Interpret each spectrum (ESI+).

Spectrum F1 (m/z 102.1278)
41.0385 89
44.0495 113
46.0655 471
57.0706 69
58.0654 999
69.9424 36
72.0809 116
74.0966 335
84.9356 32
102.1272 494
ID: [M+H]+ of C6H15N, probably Triethylamine, CCN(CC)CC. Estimated probability 0.80.
Fragment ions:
- 102.1272 C6H16N+ (precursor)
- 74.0966 C4H12N+ loss of C2H4
- 72.0809 C4H10N+ loss of C2H6
- 58.0654 C3H8N+ loss of C3H8
- 57.0706 C4H9+ loss of C2H7N
- 46.0655 C2H8N+ loss of C4H8
- 44.0495 C2H6N+ loss of C4H10
- 41.0385 C3H5+ loss of C3H11N
Candidates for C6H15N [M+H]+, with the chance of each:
- Triethylamine, CCN(CC)CC 0.80
- something else 0.20

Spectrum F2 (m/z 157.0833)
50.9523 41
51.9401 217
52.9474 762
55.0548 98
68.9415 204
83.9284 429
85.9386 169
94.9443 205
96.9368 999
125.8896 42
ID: Likely inorganic or metal-containing ion. Estimated probability 0.80.

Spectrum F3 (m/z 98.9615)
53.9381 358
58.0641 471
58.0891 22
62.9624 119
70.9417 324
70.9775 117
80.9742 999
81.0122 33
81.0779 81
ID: Likely inorganic or metal-containing ion. Estimated probability 0.80.

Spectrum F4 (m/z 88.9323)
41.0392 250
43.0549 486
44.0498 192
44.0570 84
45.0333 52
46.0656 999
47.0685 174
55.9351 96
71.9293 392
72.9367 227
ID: Likely iron adduct ion: FeHO2+. Estimated probability 0.97.

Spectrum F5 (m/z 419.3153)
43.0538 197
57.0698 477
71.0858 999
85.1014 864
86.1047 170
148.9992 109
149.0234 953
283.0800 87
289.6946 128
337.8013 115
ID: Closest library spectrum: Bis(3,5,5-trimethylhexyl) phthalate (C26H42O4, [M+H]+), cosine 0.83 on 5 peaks; too weak to name it. Formula candidates: C26H43O4+ 0.82. Top candidate: [M+H]+ of C26H42O4. Under C26H43O4+: fragment formulas: 149.0234 C8H5O3+, 85.1014 C6H13+, 71.0858 C5H11+, 57.0698 C4H9+, 43.0538 C3H7+.

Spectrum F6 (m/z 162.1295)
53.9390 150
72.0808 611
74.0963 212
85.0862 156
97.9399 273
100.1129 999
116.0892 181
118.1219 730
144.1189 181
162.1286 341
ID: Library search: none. No formula scored well. Precursor loses H2O to 144.1189. By mass alone: 74.0963 C4H12N+, 72.0808 C4H10N+.

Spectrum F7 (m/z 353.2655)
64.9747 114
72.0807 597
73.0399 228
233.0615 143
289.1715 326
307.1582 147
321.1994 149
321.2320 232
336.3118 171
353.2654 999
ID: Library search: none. No formula scored well. By mass alone: 73.0399 C2H5N2O+, 72.0807 C4H10N+.

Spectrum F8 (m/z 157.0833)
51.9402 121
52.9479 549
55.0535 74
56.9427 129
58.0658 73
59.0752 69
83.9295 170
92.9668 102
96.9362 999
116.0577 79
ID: Likely inorganic or metal-containing ion. Estimated probability 0.80.

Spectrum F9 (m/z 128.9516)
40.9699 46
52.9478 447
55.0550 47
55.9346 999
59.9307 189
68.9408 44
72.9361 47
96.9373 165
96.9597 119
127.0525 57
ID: Likely inorganic or metal-containing ion. Estimated probability 0.80.

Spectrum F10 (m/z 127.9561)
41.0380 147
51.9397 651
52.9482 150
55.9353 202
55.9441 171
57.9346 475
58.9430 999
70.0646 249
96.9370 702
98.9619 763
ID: Likely inorganic or metal-containing ion. Estimated probability 0.80.

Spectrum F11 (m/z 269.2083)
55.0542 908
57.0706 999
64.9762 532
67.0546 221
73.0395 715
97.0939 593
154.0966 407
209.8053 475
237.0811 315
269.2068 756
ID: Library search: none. No formula scored well. By mass alone: 154.0966 C7H12N3O+, 67.0546 C5H7+, 55.0542 C4H7+.

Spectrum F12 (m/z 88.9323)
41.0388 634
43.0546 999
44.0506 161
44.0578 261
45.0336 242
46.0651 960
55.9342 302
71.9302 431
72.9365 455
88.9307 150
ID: Likely iron adduct ion: FeHO2+. Estimated probability 0.97.

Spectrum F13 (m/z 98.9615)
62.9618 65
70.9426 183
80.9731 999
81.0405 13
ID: Likely inorganic or metal-containing ion. Estimated probability 0.80.

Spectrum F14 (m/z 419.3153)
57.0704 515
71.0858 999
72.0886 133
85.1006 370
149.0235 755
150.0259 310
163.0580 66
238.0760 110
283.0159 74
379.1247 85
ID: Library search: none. Formula candidates: C26H43O4+ 0.83. Top candidate: [M+H]+ of C26H42O4. Under C26H43O4+: peaks explained: 149.0235 C8H5O3+, 85.1006 C6H13+, 71.0858 C5H11+, 57.0704 C4H9+.

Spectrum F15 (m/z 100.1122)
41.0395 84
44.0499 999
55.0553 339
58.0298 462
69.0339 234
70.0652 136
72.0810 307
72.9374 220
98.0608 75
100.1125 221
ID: Best ion formula, uncertain: C6H14N+. This spectrum alone may not be enough to confirm it. Estimated probability 0.84.
Fragment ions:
- 100.1125 C6H14N+ (precursor)
- 72.0810 C4H10N+ loss of C2H4
- 70.0652 C4H8N+ loss of C2H6
- 44.0499 C2H6N+ loss of C4H8
- 41.0395 C3H5+ loss of C3H9N
Candidates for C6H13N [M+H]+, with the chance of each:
- CC1CCCCN1 0.09
- Cyclohexylamine, NC1CCCCC1 0.05
- something else 0.86

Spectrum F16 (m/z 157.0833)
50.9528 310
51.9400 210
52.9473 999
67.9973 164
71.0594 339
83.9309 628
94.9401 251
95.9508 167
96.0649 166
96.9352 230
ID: Likely inorganic or metal-containing ion. This scan alone may not settle the call. Estimated probability 0.78.

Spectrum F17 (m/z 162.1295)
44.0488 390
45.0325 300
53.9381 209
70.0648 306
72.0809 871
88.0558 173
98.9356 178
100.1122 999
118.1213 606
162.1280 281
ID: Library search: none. No formula scored well. By mass alone: 100.1122 C6H14N+, 72.0809 C4H10N+, 44.0488 C2H6N+.

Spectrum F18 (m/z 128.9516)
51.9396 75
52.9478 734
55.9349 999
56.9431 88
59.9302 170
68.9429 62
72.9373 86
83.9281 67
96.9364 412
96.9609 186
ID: Likely inorganic or metal-containing ion. Estimated probability 0.80.

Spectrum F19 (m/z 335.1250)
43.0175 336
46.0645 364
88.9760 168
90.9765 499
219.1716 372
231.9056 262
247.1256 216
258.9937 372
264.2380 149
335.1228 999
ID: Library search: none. No formula scored well. By mass alone: 46.0645 C2H8N+, 43.0175 C2H3O+.

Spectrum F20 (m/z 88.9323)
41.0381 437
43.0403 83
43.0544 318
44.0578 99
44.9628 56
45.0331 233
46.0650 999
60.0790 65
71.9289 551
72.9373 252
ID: Likely iron adduct ion: FeHO2+. Estimated probability 0.97.

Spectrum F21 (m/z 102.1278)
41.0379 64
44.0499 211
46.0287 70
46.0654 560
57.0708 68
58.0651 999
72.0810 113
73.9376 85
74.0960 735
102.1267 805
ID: [M+H]+ of C6H15N, probably Triethylamine, CCN(CC)CC. Estimated probability 0.80.
Fragment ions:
- 102.1267 C6H16N+ (precursor)
- 74.0960 C4H12N+ loss of C2H4
- 72.0810 C4H10N+ loss of C2H6
- 58.0651 C3H8N+ loss of C3H8
- 46.0654 C2H8N+ loss of C4H8
- 44.0499 C2H6N+ loss of C4H10
- 41.0379 C3H5+ loss of C3H11N
Candidates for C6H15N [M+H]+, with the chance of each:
- Triethylamine, CCN(CC)CC 0.80
- something else 0.20

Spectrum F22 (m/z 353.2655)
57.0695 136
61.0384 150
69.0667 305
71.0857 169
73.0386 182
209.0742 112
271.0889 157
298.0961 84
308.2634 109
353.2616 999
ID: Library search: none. No formula scored well. By mass alone: 71.0857 C5H11+, 57.0695 C4H9+.

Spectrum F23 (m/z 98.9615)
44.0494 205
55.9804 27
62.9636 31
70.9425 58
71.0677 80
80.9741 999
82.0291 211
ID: Likely inorganic or metal-containing ion. Estimated probability 0.80.

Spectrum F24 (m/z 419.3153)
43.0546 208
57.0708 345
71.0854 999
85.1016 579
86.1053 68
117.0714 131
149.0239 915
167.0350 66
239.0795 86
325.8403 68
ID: Tentatively Diisononyl phthalate, CC(C)CCCCCCOC(=O)c1ccccc1C(=O)OCCCCCCC(C)C or a related isomer (C26H42O4, [M+H]+). This scan alone may not settle the call. Estimated probability 0.66.
Fragment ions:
- 149.0239 C8H5O3+
- 85.1016 C6H13+
- 71.0854 C5H11+
- 43.0546 C3H7+
Candidates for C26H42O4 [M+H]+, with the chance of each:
- Diisononyl phthalate, CC(C)CCCCCCOC(=O)c1ccccc1C(=O)OCCCCCCC(C)C 0.66
- Bis(3,5,5-trimethylhexyl) phthalate, CC(CCOC(=O)c1ccccc1C(=O)OCCC(C)CC(C)(C)C)CC(C)(C)C 0.07
- something else 0.27

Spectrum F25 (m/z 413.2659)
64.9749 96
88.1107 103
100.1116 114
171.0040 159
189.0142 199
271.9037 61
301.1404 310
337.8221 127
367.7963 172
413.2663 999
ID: Tentatively Diisooctyl phthalate, CC(C)CCCCCOC(=O)c1ccccc1C(=O)OCCCCCC(C)C or a related isomer (C24H38O4, [M+Na]+).

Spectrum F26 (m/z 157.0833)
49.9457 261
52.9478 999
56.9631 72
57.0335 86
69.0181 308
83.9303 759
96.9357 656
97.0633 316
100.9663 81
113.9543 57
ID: Likely inorganic or metal-containing ion. Estimated probability 0.80.

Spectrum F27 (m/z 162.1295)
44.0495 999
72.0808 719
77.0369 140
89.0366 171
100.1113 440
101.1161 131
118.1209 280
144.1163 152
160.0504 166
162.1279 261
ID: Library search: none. No formula scored well. By mass alone: 100.1113 C6H14N+, 72.0808 C4H10N+, 44.0495 C2H6N+.

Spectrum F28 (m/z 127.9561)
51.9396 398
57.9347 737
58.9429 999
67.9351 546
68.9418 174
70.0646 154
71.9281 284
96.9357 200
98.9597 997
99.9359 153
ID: Likely inorganic or metal-containing ion. Estimated probability 0.80.

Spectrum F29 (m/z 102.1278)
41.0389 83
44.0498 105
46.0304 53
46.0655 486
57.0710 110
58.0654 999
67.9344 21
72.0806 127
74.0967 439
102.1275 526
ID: [M+H]+ of C6H15N, probably Triethylamine, CCN(CC)CC. Estimated probability 0.80.
Fragment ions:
- 102.1275 C6H16N+ (precursor)
- 74.0967 C4H12N+ loss of C2H4
- 72.0806 C4H10N+ loss of C2H6
- 58.0654 C3H8N+ loss of C3H8
- 46.0655 C2H8N+ loss of C4H8
- 44.0498 C2H6N+ loss of C4H10
- 41.0389 C3H5+ loss of C3H11N
Candidates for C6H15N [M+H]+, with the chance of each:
- Triethylamine, CCN(CC)CC 0.80
- something else 0.20

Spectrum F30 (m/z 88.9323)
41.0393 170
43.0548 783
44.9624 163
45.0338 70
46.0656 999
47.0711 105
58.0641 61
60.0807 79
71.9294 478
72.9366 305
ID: Likely iron adduct ion: FeHO2+. Estimated probability 0.97.

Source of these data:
Organism: Homo sapiens
Acquired on: 6545 Q-TOF LC/MS
Title: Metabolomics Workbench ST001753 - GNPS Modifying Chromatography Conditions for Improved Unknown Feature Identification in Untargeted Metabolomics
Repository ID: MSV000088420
